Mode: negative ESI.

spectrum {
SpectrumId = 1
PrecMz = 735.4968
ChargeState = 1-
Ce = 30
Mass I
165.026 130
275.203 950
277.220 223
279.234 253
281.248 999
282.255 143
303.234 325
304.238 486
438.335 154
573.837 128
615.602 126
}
Tentatively the lipid PA 39:5 (C42H73O8P, [M-H]-). Confidence 0.63. Retention 554 s.
Fragment ions: 275.203 C18H27O2-; 281.248 C18H33O2-; 303.234 C20H31O2-; 438.335 C26H46O5-•

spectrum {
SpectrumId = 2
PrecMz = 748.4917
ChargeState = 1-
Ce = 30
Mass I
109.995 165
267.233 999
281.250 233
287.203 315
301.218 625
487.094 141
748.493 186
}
C42H71NO8P-; most likely C42H72NO8P as [M-H]-. No structure assigned. Class: Glycerophospholipids. Confidence 0.90. Retention 554 s.
Fragment ions: 267.233 C17H31O2-; 287.203 C19H27O2-; 748.493 C42H71NO8P- precursor

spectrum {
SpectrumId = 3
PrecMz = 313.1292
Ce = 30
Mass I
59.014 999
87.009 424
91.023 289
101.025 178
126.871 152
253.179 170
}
Ion formula probably C15H21O7-. A better scan would help confirm this. Confidence 0.76. The spectrum may be mixed. Retention 554 s.
Fragment ions: 59.014 C2H3O2-; 87.009 C3H3O3-; 101.025 C4H5O3-

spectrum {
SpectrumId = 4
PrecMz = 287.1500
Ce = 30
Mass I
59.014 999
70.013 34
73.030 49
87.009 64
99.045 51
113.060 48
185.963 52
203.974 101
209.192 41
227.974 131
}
Ion formula probably C14H23O6-. Confidence 0.57. The spectrum may be mixed. Retention 553 s.
Fragment ions: 59.014 C2H3O2-; 73.030 C3H5O2-; 87.009 C3H3O3-; 99.045 C5H7O2-; 113.060 C6H9O2-

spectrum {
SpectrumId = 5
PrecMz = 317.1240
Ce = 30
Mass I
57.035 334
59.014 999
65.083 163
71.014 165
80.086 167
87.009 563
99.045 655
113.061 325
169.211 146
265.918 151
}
Ion formula probably C14H21O8-. Confidence 0.57. The spectrum may be mixed. Retention 554 s.
Fragment ions: 57.035 C3H5O-; 59.014 C2H3O2-; 71.014 C3H3O2-; 87.009 C3H3O3-; 99.045 C5H7O2-; 113.061 C6H9O2-

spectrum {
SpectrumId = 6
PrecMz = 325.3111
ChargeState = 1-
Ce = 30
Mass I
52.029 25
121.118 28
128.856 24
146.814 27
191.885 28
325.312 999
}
Ion formula probably C21H41O2-. A better scan would help confirm this. Retention 552 s.

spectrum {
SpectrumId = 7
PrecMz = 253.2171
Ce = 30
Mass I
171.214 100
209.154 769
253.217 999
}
The ion is C16H29O2-. A better scan would help confirm this. Confidence 0.98. The spectrum may be mixed. Retention 553 s.
Fragment ions: 209.154 C13H21O2-; 253.217 C16H29O2- precursor

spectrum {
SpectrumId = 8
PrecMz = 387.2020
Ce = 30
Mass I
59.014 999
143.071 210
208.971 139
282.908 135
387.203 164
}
Ion formula probably C19H31O8-. Confidence 0.86. The spectrum may be mixed. Retention 554 s.
Fragment ions: 59.014 C2H3O2-; 143.071 C7H11O3-; 387.203 C19H31O8- precursor

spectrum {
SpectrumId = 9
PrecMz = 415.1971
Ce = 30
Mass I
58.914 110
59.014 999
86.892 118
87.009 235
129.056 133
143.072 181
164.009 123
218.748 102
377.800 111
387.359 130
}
Ion formula probably C20H31O9-. Confidence 0.71. The spectrum may be mixed. Retention 554 s.
Fragment ions: 59.014 C2H3O2-; 87.009 C3H3O3-; 129.056 C6H9O3-; 143.072 C7H11O3-

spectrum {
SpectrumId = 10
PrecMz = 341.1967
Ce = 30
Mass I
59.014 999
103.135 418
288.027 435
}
Ion formula probably C18H29O6-. Confidence 0.90. The spectrum may be mixed. Retention 553 s.
Fragment ions: 59.014 C2H3O2-

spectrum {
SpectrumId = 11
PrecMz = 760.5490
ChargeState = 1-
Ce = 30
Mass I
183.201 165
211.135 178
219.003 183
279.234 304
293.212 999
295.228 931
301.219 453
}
Tentatively the lipid PE O-36:2;O2 (C41H80NO9P, [M-H]-). Confidence 0.59. Retention 554 s.
Fragment ions: 279.234 C18H31O2-; 293.212 C18H29O3-; 295.228 C18H31O3-

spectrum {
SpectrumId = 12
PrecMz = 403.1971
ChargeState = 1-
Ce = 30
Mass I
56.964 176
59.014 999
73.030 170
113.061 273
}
Ion formula probably C19H31O9-. Confidence 0.88. The spectrum may be mixed. Retention 554 s.
Fragment ions: 59.014 C2H3O2-; 73.030 C3H5O2-; 113.061 C6H9O2-

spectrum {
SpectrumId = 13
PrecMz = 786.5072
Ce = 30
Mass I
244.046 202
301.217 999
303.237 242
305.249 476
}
Likely the lipid PE 40:8 (C45H74NO8P, [M-H]-). Confidence 0.89. Retention 552 s.
Fragment ions: 301.217 C20H29O2-; 305.249 C20H33O2-

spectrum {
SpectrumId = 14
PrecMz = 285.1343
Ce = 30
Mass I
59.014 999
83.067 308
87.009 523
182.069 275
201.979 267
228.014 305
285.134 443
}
The ion is C14H21O6-. A better scan would help confirm this. Confidence 0.91. The spectrum may be mixed. Retention 553 s.
Fragment ions: 59.014 C2H3O2-; 87.009 C3H3O3-; 285.134 C14H21O6- precursor

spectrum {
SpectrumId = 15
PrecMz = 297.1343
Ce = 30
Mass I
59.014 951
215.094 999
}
Ion formula probably C15H21O6-. A better scan would help confirm this. The spectrum may be mixed. Retention 553 s.

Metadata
Species: Caenorhabditis elegans
Instrument: Thermo Orbitrap ID-X Tribrid
Preparation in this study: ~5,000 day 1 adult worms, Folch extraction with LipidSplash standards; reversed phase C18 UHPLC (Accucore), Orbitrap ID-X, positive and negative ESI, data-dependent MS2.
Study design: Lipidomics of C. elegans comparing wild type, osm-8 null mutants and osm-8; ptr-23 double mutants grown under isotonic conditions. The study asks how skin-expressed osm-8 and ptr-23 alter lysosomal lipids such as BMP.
Run details: material: whole worms (day 1 adults); medium: NGM plates with OP50, 51 mM NaCl; method: negative mode lipidomics, C18; genotype: osm-8(dr170) ptr-23(dr180) double mutant; time: day 1 adult
Data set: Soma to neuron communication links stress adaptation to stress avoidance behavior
